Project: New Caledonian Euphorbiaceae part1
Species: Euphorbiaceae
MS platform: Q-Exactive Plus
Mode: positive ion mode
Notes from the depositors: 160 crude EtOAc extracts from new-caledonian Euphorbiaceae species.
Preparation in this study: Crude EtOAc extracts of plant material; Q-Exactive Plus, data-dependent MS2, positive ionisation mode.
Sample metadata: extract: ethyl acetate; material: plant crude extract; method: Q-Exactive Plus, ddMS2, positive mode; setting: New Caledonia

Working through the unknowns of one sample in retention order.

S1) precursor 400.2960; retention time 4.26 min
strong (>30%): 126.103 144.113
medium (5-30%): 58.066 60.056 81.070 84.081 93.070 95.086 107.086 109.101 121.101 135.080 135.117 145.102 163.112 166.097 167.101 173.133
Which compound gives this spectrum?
By mass alone: 173.133 C13H17+, 166.097 C8H12N3O+, 145.102 C11H13+, 144.113 C6H14N3O+, 135.117 C10H15+, 121.101 C9H13+, 109.101 C8H13+, 107.086 C8H11+, 95.086 C7H11+, 93.070 C7H9+, 84.081 C5H10N+, 81.070 C6H9+, 58.066 C3H8N+.

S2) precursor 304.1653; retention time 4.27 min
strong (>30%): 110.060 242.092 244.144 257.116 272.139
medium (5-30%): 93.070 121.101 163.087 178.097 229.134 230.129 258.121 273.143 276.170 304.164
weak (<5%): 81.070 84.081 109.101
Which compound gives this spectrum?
By mass alone: 121.101 C9H13+, 110.060 C6H8NO+, 93.070 C7H9+.

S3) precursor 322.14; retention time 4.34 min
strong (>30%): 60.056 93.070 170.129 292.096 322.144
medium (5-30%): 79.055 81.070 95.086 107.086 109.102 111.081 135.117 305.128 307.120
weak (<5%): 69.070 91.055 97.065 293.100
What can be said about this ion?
By mass alone: 170.129 C8H16N3O+, 135.117 C10H15+, 111.081 C7H11O+, 109.102 C8H13+, 107.086 C8H11+, 97.065 C6H9O+, 95.086 C7H11+, 93.070 C7H9+, 91.055 C7H7+, 81.070 C6H9+, 79.055 C6H7+, 69.070 C5H9+.

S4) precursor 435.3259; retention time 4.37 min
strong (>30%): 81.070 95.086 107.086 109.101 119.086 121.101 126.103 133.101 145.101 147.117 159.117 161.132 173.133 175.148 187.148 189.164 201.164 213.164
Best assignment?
By mass alone: 173.133 C13H17+, 161.132 C12H17+, 159.117 C12H15+, 147.117 C11H15+, 145.101 C11H13+, 133.101 C10H13+, 121.101 C9H13+, 119.086 C9H11+, 109.101 C8H13+, 107.086 C8H11+, 95.086 C7H11+, 81.070 C6H9+.

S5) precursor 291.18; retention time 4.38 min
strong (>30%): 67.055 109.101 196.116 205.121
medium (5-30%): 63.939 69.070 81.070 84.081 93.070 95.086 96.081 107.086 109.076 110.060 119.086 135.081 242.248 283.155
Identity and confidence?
By mass alone: 110.060 C6H8NO+, 109.101 C8H13+, 109.076 C6H9N2+, 96.081 C6H10N+, 95.086 C7H11+, 93.070 C7H9+, 84.081 C5H10N+, 81.070 C6H9+, 69.070 C5H9+, 67.055 C5H7+. Commonly read as 84.081 (lysine or pipecolate immonium), though other structures fit.

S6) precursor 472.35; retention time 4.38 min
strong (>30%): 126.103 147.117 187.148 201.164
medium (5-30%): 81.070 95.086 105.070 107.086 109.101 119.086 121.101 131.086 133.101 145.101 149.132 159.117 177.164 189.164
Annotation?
Likely formula C30H46O4 ([M+H]+, ion C30H47O4+). What was isolated is the M+1 isotope of that ion. Confidence 0.83.

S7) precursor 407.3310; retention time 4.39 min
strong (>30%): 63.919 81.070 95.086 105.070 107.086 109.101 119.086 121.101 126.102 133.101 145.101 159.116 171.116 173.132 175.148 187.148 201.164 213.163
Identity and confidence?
By mass alone: 173.132 C13H17+, 171.116 C13H15+, 159.116 C12H15+, 145.101 C11H13+, 133.101 C10H13+, 121.101 C9H13+, 119.086 C9H11+, 109.101 C8H13+, 107.086 C8H11+, 105.070 C8H9+, 95.086 C7H11+, 81.070 C6H9+.

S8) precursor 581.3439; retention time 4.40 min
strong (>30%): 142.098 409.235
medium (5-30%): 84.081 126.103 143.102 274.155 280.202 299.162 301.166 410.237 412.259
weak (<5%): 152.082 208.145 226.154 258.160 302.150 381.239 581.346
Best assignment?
By mass alone: 142.098 C6H12N3O+, 84.081 C5H10N+.

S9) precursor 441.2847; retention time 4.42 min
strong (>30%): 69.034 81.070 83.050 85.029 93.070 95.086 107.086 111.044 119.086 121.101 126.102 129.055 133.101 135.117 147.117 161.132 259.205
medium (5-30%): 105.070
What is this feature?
By mass alone: 161.132 C12H17+, 147.117 C11H15+, 135.117 C10H15+, 133.101 C10H13+, 129.055 C6H9O3+, 121.101 C9H13+, 119.086 C9H11+, 111.044 C6H7O2+, 107.086 C8H11+, 105.070 C8H9+, 95.086 C7H11+, 93.070 C7H9+, 85.029 C4H5O2+, 83.050 C5H7O+, 81.070 C6H9+, 69.034 C4H5O+.

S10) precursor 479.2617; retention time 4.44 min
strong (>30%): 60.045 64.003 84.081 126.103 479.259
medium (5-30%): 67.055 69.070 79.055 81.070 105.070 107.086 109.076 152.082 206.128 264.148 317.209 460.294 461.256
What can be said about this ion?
By mass alone: 152.082 C7H10N3O+, 109.076 C6H9N2+, 107.086 C8H11+, 105.070 C8H9+, 84.081 C5H10N+, 81.070 C6H9+, 79.055 C6H7+, 69.070 C5H9+, 67.055 C5H7+, 60.045 C2H6NO+. Commonly read as 84.081 (lysine or pipecolate immonium), though other structures fit.

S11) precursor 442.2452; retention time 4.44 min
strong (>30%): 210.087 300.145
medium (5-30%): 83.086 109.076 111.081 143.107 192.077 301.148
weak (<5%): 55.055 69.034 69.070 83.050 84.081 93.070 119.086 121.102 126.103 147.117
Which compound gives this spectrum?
By mass alone: 143.107 C8H15O2+, 111.081 C7H11O+, 109.076 C6H9N2+, 83.086 C6H11+.

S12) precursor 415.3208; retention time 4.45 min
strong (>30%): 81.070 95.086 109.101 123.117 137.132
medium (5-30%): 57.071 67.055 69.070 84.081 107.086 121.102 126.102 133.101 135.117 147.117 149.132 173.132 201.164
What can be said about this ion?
By mass alone: 173.132 C13H17+, 149.132 C11H17+, 147.117 C11H15+, 137.132 C10H17+, 135.117 C10H15+, 133.101 C10H13+, 123.117 C9H15+, 121.102 C9H13+, 109.101 C8H13+, 107.086 C8H11+, 95.086 C7H11+, 84.081 C5H10N+, 81.070 C6H9+, 69.070 C5H9+, 67.055 C5H7+, 57.071 C4H9+.

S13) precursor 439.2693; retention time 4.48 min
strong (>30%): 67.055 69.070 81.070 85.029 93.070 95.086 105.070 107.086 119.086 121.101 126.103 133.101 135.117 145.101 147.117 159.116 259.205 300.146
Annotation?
By mass alone: 159.116 C12H15+, 147.117 C11H15+, 145.101 C11H13+, 135.117 C10H15+, 133.101 C10H13+, 121.101 C9H13+, 119.086 C9H11+, 107.086 C8H11+, 105.070 C8H9+, 95.086 C7H11+, 93.070 C7H9+, 85.029 C4H5O2+, 81.070 C6H9+, 69.070 C5H9+, 67.055 C5H7+.

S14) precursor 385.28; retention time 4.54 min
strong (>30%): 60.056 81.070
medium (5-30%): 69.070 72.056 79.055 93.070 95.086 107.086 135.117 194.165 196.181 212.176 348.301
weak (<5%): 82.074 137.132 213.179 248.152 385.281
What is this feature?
By mass alone: 135.117 C10H15+, 107.086 C8H11+, 95.086 C7H11+, 93.070 C7H9+, 81.070 C6H9+, 79.055 C6H7+, 69.070 C5H9+.

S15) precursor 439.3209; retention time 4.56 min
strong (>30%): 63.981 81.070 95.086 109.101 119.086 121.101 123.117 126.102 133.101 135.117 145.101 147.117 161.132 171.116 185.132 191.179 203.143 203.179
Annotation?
By mass alone: 171.116 C13H15+, 161.132 C12H17+, 147.117 C11H15+, 145.101 C11H13+, 135.117 C10H15+, 133.101 C10H13+, 123.117 C9H15+, 121.101 C9H13+, 119.086 C9H11+, 109.101 C8H13+, 95.086 C7H11+, 81.070 C6H9+.

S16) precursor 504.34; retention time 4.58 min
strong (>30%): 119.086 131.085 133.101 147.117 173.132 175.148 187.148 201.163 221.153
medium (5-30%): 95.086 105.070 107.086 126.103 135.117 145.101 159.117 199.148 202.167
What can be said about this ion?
By mass alone: 173.132 C13H17+, 159.117 C12H15+, 147.117 C11H15+, 145.101 C11H13+, 135.117 C10H15+, 133.101 C10H13+, 131.085 C10H11+, 119.086 C9H11+, 107.086 C8H11+, 105.070 C8H9+, 95.086 C7H11+.

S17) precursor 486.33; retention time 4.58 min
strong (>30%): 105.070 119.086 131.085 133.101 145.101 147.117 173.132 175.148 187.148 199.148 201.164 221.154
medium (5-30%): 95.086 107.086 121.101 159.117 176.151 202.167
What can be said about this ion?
Likely formula C30H44O5 ([M+H]+, ion C30H45O5+). Likely class: Prenol lipids. What was isolated is the M+1 isotope of that ion. Confidence 0.82.

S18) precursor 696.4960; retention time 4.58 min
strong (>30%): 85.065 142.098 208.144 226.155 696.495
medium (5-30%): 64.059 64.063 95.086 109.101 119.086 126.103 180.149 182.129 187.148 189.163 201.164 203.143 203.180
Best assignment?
By mass alone: 142.098 C6H12N3O+, 119.086 C9H11+, 109.101 C8H13+, 95.086 C7H11+, 85.065 C5H9O+.

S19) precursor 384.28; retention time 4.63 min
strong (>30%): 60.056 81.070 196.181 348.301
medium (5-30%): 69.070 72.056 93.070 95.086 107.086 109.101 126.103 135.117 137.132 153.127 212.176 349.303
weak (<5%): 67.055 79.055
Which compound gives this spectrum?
By mass alone: 137.132 C10H17+, 135.117 C10H15+, 109.101 C8H13+, 107.086 C8H11+, 95.086 C7H11+, 93.070 C7H9+, 81.070 C6H9+, 69.070 C5H9+.

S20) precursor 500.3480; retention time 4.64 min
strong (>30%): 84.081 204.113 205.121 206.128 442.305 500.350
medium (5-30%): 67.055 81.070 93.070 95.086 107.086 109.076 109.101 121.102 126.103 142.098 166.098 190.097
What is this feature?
By mass alone: 166.098 C8H12N3O+, 142.098 C6H12N3O+, 121.102 C9H13+, 109.101 C8H13+, 109.076 C6H9N2+, 107.086 C8H11+, 95.086 C7H11+, 93.070 C7H9+, 84.081 C5H10N+, 81.070 C6H9+, 67.055 C5H7+. Commonly read as 84.081 (lysine or pipecolate immonium), though other structures fit.

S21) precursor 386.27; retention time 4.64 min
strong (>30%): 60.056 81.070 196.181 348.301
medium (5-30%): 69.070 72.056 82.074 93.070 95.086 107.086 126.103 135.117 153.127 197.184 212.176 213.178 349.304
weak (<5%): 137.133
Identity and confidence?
By mass alone: 153.127 C10H17O+, 135.117 C10H15+, 107.086 C8H11+, 95.086 C7H11+, 93.070 C7H9+, 81.070 C6H9+, 69.070 C5H9+.

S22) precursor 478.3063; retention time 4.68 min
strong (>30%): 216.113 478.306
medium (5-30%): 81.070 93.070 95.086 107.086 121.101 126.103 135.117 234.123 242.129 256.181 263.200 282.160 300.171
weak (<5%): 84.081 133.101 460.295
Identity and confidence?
By mass alone: 135.117 C10H15+, 133.101 C10H13+, 121.101 C9H13+, 107.086 C8H11+, 95.086 C7H11+, 93.070 C7H9+, 84.081 C5H10N+, 81.070 C6H9+.

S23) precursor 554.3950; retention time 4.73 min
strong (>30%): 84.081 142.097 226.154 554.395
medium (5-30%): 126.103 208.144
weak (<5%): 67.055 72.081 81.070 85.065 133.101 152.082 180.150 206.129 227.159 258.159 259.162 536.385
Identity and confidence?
By mass alone: 142.097 C6H12N3O+, 85.065 C5H9O+, 84.081 C5H10N+, 81.070 C6H9+, 72.081 C4H10N+. Commonly read as 84.081 (lysine or pipecolate immonium), though other structures fit.

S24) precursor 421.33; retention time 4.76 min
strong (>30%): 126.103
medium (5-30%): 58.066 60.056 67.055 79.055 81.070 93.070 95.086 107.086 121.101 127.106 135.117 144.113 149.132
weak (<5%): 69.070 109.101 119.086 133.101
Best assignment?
By mass alone: 149.132 C11H17+, 144.113 C6H14N3O+, 135.117 C10H15+, 121.101 C9H13+, 107.086 C8H11+, 95.086 C7H11+, 93.070 C7H9+, 81.070 C6H9+, 79.055 C6H7+, 67.055 C5H7+, 58.066 C3H8N+.

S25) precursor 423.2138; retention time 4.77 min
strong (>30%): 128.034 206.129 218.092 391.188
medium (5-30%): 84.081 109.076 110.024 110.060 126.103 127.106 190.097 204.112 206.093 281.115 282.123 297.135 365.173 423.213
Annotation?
By mass alone: 128.034 C5H6NO3+, 110.060 C6H8NO+, 110.024 C5H4NO2+, 109.076 C6H9N2+, 84.081 C5H10N+.
